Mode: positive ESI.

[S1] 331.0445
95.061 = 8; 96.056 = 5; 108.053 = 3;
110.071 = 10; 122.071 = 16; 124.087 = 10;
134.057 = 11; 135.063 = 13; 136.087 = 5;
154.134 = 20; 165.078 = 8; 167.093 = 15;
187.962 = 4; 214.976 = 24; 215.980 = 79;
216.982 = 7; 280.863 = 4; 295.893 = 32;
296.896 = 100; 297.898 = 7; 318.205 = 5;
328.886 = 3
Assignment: Small ions: 136.087 C7H10N3+, 124.087 C6H10N3+, 122.071 C6H8N3+, 110.071 C5H8N3+, 95.061 C5H7N2+. RT 179 s.

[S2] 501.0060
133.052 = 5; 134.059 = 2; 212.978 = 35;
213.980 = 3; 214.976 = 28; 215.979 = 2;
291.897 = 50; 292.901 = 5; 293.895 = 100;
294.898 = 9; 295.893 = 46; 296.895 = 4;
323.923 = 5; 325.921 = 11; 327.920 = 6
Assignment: Reads as inorganic or metal-containing ion. Confidence 0.80. RT 180 s.

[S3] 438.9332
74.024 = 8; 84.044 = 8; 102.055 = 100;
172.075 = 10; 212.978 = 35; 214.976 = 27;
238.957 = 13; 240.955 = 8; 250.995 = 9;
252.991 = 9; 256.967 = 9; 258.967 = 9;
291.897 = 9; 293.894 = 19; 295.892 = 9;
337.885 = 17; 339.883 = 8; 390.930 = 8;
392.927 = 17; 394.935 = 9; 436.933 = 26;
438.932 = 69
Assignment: Reads as inorganic or metal-containing ion. Confidence 0.65. RT 207 s.

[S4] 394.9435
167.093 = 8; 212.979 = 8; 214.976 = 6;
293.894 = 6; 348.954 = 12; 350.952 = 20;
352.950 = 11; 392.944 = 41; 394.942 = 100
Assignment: Reads as inorganic or metal-containing ion. Confidence 0.80. RT 212 s.

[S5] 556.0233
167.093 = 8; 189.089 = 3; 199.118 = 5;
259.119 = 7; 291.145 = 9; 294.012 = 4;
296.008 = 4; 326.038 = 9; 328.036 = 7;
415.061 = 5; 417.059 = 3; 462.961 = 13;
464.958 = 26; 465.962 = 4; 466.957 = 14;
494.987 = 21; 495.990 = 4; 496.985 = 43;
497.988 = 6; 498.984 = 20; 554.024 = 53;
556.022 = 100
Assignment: Neutral losses: C3H9NO2 to 464.958. RT 226 s.

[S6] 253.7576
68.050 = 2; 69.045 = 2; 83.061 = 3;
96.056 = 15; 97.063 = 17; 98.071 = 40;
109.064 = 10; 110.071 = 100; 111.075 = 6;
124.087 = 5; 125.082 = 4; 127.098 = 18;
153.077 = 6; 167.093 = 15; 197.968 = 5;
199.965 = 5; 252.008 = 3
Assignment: No confident match or formula. RT 237 s.

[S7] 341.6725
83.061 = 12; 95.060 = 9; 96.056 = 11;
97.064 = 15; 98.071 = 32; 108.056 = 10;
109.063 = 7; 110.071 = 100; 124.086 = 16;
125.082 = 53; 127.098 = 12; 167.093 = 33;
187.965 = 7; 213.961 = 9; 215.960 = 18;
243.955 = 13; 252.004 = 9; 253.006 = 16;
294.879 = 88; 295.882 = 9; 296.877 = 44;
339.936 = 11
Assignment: Small ions: 124.086 C6H10N3+, 110.071 C5H8N3+, 98.071 C4H8N3+, 96.056 C4H6N3+, 95.060 C5H7N2+, 83.061 C4H7N2+. Commonly read as 110.071 (histidine immonium), though other structures fit. RT 239 s.

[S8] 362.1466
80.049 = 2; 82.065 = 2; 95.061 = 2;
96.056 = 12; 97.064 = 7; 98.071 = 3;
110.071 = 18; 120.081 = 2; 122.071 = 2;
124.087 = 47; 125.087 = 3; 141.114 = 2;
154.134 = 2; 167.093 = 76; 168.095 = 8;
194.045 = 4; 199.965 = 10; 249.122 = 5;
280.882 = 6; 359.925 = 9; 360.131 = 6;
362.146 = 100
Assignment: Ranked ion formulas (unconfirmed): C16H20N5O5+, score 0.12. Small ions: 124.087 C6H10N3+, 110.071 C5H8N3+, 96.056 C4H6N3+. Commonly read as 110.071 (histidine immonium), though other structures fit. RT 255 s.

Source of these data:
Sample origin: Suberea (sponge)
Preparation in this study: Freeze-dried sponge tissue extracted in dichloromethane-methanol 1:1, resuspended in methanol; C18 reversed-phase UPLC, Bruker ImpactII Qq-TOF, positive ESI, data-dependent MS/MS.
This injection: material: frozen sponge tissue; extract: dichloromethane-methanol (1:1); method: C18 reversed phase, positive ESI, Bruker ImpactII Qq-TOF; setting: Solomon Islands
Project: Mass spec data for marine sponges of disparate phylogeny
Tags: Marine sponge, Natural products
